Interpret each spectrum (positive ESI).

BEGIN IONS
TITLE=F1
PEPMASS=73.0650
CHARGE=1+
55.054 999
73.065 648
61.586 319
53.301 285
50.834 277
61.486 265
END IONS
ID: Ion formula C4H9O+; adduct and structure open. This scan alone may not settle the call. RT 385 s. Collision energy 35.

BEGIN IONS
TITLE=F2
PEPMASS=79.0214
63.998 999
79.022 966 C2H7OS+ (precursor)
61.011 202 C2H5S+
62.019 59
51.405 56
61.462 55
61.608 54
51.118 49
65.474 48
60.564 47
END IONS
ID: [M+H]+ of C2H6OS: Dimethyl sulfoxide, C[S+](C)[O-]. RT 378 s. Collision energy 35.
Possible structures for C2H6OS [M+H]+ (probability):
Dimethyl sulfoxide, C[S+](C)[O-], p=90%
other, p=10%

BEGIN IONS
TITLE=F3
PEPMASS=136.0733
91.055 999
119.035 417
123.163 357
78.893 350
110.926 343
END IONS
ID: Ion formula C6H11NNaO+; adduct and structure open. Another ion of the same compound would help confirm this. The spectrum may be mixed. RT 387 s. Collision energy 35.

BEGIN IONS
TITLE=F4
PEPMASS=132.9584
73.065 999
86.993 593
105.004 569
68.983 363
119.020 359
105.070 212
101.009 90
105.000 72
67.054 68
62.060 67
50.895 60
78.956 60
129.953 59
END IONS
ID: Formula: undetermined. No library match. RT 385 s. Collision energy 35.

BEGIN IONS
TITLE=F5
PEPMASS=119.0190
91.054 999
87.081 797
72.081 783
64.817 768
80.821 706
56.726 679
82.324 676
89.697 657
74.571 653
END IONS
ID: Probably not a sample metabolite as such: magnesium adduct ion, MgC2H7O4+. This scan alone may not settle the call. RT 389 s. Collision energy 35.

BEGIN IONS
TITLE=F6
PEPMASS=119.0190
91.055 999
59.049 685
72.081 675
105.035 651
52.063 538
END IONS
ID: Probably not a sample metabolite as such: magnesium adduct ion, MgC2H7O4+. This scan alone may not settle the call. The spectrum may be mixed. RT 384 s. Collision energy 35.

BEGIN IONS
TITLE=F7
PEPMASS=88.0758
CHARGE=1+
88.076 999 C4H10NO+ (precursor)
70.065 297 C4H8N+
69.070 67
59.047 63
85.028 63
END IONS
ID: C4H10NO+; most likely C4H9NO as [M+H]+. No structure assigned. RT 378 s. Collision energy 35.
Possible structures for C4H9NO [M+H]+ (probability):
2-(1-Aziridinyl)ethanol, OCCN1CC1, p=26%
2-(methylamino)prop-2-en-1-ol, C=C(CO)NC, p=8%
3-aminobut-3-en-2-ol, C=C(N)C(C)O, p=6%
other, p=60%

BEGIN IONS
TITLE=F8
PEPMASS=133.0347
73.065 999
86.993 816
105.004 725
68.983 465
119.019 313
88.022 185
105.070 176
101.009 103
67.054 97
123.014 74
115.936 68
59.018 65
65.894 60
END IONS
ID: Probably not a sample metabolite as such: magnesium adduct ion, MgC3H9O4+. The spectrum may be mixed. RT 388 s. Collision energy 35.

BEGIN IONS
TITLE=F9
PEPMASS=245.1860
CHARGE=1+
86.097 999 C5H12N+
69.070 145 C5H9+
176.194 76
55.055 73 C4H7+
176.946 71
80.964 71
189.811 70
198.986 70
84.960 70
225.056 69
99.917 67
201.150 66 C11H21O3+
END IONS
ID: C12H25N2O3+; most likely C12H24N2O3 as [M+H]+. No structure assigned. RT 385 s. Collision energy 35.
Possible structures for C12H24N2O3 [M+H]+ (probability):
Leucylleucine, CC(C)CC(N)C(=O)NC(CC(C)C)C(=O)O, p=9%
H-Leu-Ile-OH, CCC(C)C(NC(=O)C(N)CC(C)C)C(=O)O, p=8%
H-Ile-Leu-OH, CCC(C)C(N)C(=O)NC(CC(C)C)C(=O)O, p=5%
other, p=78%

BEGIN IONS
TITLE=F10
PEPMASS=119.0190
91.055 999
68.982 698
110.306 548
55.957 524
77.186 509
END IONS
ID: Probably not a sample metabolite as such: magnesium adduct ion, MgC2H7O4+. This scan alone may not settle the call. The spectrum may be mixed. RT 378 s. Collision energy 35.

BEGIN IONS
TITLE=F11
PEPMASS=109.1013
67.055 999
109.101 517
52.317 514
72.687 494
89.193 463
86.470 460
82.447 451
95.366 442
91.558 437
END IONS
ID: Ion formula C8H13+; adduct and structure open. This scan alone may not settle the call. Much of the strong signal is not assigned to this ion. RT 391 s. Collision energy 35.

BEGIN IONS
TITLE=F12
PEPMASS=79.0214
63.998 999
79.022 795 C2H7OS+ (precursor)
61.011 228 C2H5S+
62.019 94
64.653 53
62.990 51 CH3OS+
74.636 50
56.731 47
52.723 44
END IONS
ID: [M+H]+ of C2H6OS: Dimethyl sulfoxide, C[S+](C)[O-]. RT 383 s. Collision energy 35.
Possible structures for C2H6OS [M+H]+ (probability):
Dimethyl sulfoxide, C[S+](C)[O-], p=90%
other, p=10%

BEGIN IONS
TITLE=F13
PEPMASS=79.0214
63.998 999
79.022 709 C2H7OS+ (precursor)
61.011 155 C2H5S+
62.019 51
76.319 47
50.340 46
57.118 45
61.658 44
62.116 43
68.269 41
END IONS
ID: [M+H]+ of C2H6OS: Dimethyl sulfoxide, C[S+](C)[O-]. RT 389 s. Collision energy 35.
Possible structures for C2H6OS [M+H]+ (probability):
Dimethyl sulfoxide, C[S+](C)[O-], p=90%
other, p=10%

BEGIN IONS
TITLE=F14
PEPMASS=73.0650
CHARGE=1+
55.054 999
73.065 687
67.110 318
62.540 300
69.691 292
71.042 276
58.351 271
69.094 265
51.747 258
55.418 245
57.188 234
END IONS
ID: Ion formula C4H9O+; adduct and structure open. Much of the strong signal is not assigned to this ion. RT 380 s. Collision energy 35.

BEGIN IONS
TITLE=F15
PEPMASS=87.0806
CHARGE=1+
69.070 999 C5H9+
53.849 294
80.892 287
END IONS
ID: Ion formula C5H11O+; adduct and structure open. This scan alone may not settle the call. RT 389 s. Collision energy 35.
Possible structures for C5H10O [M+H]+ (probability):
Cyclopentanol, OC1CCCC1, p=28%
2-methyl-3-buten-2-ol, C=CC(C)(C)O, p=5%
2-Methyltetrahydrofuran, CC1CCCO1, p=4%
other, p=63%

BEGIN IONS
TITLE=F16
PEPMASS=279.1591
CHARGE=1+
149.024 999 C8H5O3+
57.070 96 C4H9+
219.057 40
121.029 34
59.049 29
END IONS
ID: Likely Dibutyl phthalate, CCCCOC(=O)c1ccccc1C(=O)OCCCC or a close isomer (C16H22O4, [M+H]+). RT 388 s. Collision energy 35.
Possible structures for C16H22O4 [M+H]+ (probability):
Dibutyl phthalate, CCCCOC(=O)c1ccccc1C(=O)OCCCC, p=82%
Diisobutyl phthalate, CC(C)COC(=O)c1ccccc1C(=O)OCC(C)C, p=6%
other, p=12%

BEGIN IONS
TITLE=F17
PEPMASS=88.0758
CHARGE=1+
88.076 999 C4H10NO+ (precursor)
70.066 365 C4H8N+
68.566 71
53.643 61
END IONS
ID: C4H10NO+; most likely C4H9NO as [M+H]+. No structure assigned. This scan alone may not settle the call. RT 383 s. Collision energy 35.
Possible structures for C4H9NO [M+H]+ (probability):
2-(1-Aziridinyl)ethanol, OCCN1CC1, p=24%
(1-methylaziridin-2-yl)methanol, CN1CC1CO, p=6%
1,2-dimethylaziridin-2-ol, CN1CC1(C)O, p=5%
other, p=65%

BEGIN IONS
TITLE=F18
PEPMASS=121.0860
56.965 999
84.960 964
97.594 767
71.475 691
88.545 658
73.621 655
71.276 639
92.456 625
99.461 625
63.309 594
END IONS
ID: Best ion formula, uncertain: C5H13O3+. Much of the strong signal is not assigned to this ion. The spectrum may be mixed. RT 380 s. Collision energy 35.

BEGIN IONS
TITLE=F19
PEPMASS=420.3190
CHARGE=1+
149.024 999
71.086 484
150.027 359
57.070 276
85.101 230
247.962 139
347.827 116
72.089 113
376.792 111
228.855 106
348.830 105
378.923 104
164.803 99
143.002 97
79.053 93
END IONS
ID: [M+H]+ of C26H42O4; a weak lead is Diisononyl phthalate, CC(C)CCCCCCOC(=O)c1ccccc1C(=O)OCCCCCCC(C)C or something close to it. The selected precursor is its M+1 isotope peak. RT 382 s. Collision energy 35.

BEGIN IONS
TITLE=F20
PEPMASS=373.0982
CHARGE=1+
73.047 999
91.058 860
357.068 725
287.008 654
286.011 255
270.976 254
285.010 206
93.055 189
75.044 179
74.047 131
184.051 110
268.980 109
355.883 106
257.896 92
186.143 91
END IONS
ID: Reads as siloxane background ion. RT 390 s. Collision energy 35.

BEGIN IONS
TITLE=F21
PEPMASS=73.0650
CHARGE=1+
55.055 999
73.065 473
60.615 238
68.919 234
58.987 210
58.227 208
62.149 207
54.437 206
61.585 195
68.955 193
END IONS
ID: C4H9O+; most likely C4H8O as [M+H]+. No structure assigned. Much of the strong signal is not assigned to this ion. RT 391 s. Collision energy 35.

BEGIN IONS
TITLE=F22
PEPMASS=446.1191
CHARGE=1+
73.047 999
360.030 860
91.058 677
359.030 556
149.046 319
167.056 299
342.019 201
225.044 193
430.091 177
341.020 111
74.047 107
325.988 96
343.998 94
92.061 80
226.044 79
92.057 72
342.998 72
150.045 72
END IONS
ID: Reads as siloxane background ion. RT 386 s. Collision energy 35.

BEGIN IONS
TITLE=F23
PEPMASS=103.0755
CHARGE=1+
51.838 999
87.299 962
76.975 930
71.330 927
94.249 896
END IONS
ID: Best ion formula, uncertain: C5H11O2+. This scan alone may not settle the call. Much of the strong signal is not assigned to this ion. The spectrum may be mixed. RT 377 s. Collision energy 35.

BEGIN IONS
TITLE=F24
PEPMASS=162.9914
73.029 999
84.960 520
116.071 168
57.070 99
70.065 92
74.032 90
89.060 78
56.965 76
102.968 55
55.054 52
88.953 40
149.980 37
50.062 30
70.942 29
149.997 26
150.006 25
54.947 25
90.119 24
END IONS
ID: Formula: undetermined. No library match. The spectrum may be mixed. RT 375 s. Collision energy 35.

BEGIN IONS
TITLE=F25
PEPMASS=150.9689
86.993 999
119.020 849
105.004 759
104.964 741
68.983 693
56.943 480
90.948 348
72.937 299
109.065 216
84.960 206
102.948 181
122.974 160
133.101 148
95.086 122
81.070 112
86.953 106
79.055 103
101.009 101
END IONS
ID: Probably not a sample metabolite as such: iron adduct ion, FeC2H7O4+. RT 376 s. Collision energy 35.

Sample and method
Organism: Vibrio cholerae
MS platform: Thermo Fusion Orbitrap
Sample metadata: material: bacterial cells; method: rp pos; strain: N16961 background; sample source: Bacterial origin; factor: mutanat
Study: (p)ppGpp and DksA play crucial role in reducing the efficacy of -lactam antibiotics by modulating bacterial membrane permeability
